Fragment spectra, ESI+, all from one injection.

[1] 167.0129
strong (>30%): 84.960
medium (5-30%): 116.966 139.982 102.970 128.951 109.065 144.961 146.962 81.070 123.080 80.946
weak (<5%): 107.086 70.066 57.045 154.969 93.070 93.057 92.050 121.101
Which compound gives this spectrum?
Reads as inorganic or metal-containing ion. A better scan would help confirm this. Estimated probability 0.78. Elutes at 3.9 min.

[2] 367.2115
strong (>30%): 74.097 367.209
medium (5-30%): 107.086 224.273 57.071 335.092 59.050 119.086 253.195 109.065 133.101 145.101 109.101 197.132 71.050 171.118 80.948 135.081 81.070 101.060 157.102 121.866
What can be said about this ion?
Fragments: 119.086 C9H11+, 107.086 C8H11+, 59.050 C3H7O+, 57.071 C4H9+. Best ion formula, uncertain: C20H31O6+. Some main peaks are unassigned, so the spectrum may be mixed. Elutes at 3.9 min.

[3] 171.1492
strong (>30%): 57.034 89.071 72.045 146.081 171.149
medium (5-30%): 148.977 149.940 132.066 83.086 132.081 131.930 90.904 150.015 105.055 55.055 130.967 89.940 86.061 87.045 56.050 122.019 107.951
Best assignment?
Main product ions: 89.071 C3H9N2O+, 86.061 C4H8NO+, 83.086 C6H11+, 72.045 C3H6NO+, 57.034 C3H5O+, 55.055 C4H7+. C9H19N2O+; most likely C9H18N2O as [M+H]+. No structure assigned. Estimated probability 0.81. Elutes at 3.9 min.

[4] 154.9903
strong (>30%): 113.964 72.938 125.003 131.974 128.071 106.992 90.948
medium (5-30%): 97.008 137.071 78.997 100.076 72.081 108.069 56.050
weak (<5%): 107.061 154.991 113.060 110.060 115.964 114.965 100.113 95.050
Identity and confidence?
Likely iron adduct ion: FeC4H7N2O+. Estimated probability 0.90. Elutes at 3.9 min.

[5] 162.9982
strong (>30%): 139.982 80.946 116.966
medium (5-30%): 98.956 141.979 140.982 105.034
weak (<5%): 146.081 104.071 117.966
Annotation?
Reads as inorganic or metal-containing ion. Estimated probability 0.80. Elutes at 3.9 min.

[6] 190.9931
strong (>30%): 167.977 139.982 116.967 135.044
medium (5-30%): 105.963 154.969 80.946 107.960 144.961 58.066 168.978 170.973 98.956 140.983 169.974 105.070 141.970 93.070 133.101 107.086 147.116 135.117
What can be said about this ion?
Reads as inorganic or metal-containing ion. Estimated probability 0.80. Elutes at 3.9 min.

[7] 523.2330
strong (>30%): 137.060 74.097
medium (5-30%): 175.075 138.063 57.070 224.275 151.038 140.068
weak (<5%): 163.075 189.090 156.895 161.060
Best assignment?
By mass alone: 74.097 C4H12N+, 57.070 C4H9+. Elutes at 3.9 min.

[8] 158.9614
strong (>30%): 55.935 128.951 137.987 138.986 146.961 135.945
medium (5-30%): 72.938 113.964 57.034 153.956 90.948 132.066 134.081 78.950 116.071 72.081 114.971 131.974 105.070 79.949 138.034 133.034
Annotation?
Reads as inorganic or metal-containing ion. Estimated probability 0.80. Elutes at 4.0 min.

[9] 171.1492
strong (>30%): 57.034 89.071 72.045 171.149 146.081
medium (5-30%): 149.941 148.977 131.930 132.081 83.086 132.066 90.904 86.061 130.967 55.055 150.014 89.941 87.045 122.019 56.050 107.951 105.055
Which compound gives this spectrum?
Peaks explained: 89.071 C3H9N2O+, 72.045 C3H6NO+, 57.034 C3H5O+. C9H19N2O+; most likely C9H18N2O as [M+H]+. No structure assigned. Estimated probability 0.81. Elutes at 4.0 min.

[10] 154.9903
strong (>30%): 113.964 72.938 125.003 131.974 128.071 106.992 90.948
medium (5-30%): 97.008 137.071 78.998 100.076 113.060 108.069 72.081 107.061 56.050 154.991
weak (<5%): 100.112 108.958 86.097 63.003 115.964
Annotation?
Likely iron adduct ion: FeC4H7N2O+. Estimated probability 0.90. Elutes at 4.0 min.

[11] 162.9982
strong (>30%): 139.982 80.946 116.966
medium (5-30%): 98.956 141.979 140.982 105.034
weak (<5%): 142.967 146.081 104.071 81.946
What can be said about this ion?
Reads as inorganic or metal-containing ion. Estimated probability 0.80. Elutes at 4.0 min.

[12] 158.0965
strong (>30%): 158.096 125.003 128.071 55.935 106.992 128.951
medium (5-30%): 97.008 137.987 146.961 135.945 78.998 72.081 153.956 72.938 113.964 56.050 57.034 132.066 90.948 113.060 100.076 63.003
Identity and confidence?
No confident match or formula. Elutes at 4.0 min.

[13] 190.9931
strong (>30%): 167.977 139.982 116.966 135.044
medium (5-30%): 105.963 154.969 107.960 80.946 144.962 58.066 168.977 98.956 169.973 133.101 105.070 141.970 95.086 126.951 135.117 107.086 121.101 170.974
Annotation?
Reads as inorganic or metal-containing ion. Estimated probability 0.80. Elutes at 4.0 min.

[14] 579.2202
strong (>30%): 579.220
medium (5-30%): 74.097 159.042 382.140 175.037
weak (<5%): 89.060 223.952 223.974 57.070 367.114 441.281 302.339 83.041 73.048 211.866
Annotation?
By mass alone: 89.060 C4H9O2+, 57.070 C4H9+. Elutes at 4.0 min.

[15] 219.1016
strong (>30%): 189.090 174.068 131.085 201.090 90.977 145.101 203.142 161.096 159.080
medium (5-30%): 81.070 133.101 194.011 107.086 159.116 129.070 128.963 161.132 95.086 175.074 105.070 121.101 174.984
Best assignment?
Neutral losses: H2O to 201.090, C2H4O2 to 159.080. Assigned ions: 201.090 C13H13O2+, 161.096 C11H13O+, 131.085 C10H11+. The ion is C13H15O3+. Estimated probability 1.00. Elutes at 4.0 min.
Structure candidates for C13H16O4 [M+H-H2O]+, most likely first: CC(=O)c1ccc2c(c1)C(O)C(C(C)(C)O)O2 (0.11) | something else (0.89)

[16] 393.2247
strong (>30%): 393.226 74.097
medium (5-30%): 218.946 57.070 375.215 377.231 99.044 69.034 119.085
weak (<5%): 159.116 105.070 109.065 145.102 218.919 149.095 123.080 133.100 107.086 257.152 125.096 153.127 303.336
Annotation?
Best ion formula, uncertain: C20H34NaO6+. This ion alone may not settle the call. Elutes at 4.1 min.

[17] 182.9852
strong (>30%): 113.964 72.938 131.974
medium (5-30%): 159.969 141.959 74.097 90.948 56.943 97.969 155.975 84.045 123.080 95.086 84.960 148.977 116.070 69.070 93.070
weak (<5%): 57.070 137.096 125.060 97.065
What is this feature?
Reads as inorganic or metal-containing ion. Estimated probability 0.80. Elutes at 4.1 min.

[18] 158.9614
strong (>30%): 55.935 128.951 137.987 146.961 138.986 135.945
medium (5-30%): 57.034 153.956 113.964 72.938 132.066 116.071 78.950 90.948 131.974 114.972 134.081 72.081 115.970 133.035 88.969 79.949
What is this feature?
Reads as inorganic or metal-containing ion. Estimated probability 0.80. Elutes at 4.1 min.

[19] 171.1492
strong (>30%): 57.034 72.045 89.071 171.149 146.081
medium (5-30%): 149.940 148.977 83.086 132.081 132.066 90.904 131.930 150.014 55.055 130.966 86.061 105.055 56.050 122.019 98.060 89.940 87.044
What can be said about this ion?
Fragment formulas: 89.071 C3H9N2O+, 72.045 C3H6NO+, 57.034 C3H5O+. C9H19N2O+; most likely C9H18N2O as [M+H]+. No structure assigned. Estimated probability 0.81. Elutes at 4.1 min.

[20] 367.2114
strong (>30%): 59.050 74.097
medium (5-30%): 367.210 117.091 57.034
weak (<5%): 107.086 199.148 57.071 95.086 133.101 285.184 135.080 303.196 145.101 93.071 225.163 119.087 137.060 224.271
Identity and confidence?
Peaks explained: 117.091 C6H13O2+, 59.050 C3H7O+, 57.034 C3H5O+. C20H31O6+; most likely C20H30O6 as [M+H]+. No structure assigned. Estimated probability 0.71. Elutes at 4.1 min.

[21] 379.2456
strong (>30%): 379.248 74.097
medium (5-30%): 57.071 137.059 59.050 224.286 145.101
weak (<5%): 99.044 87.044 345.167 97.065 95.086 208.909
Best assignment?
By mass alone: 99.044 C5H7O2+, 97.065 C6H9O+, 95.086 C7H11+, 87.044 C4H7O2+, 74.097 C4H12N+. Elutes at 4.1 min.

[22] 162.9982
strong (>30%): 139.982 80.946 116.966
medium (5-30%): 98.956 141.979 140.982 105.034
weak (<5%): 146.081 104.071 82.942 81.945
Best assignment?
Reads as inorganic or metal-containing ion. Estimated probability 0.80. Elutes at 4.1 min.

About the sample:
Source given for the study: environmental samples
Acquired on: Q Exactive HF
Preparation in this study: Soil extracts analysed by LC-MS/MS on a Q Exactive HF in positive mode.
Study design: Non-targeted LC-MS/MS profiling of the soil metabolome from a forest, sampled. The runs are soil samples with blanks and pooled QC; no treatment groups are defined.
Method: positive mode LC-MS/MS, Q Exactive HF
Setting: forest
Material: forest soil
Project: Tuebingen Forest Soil Meta-Metabolome
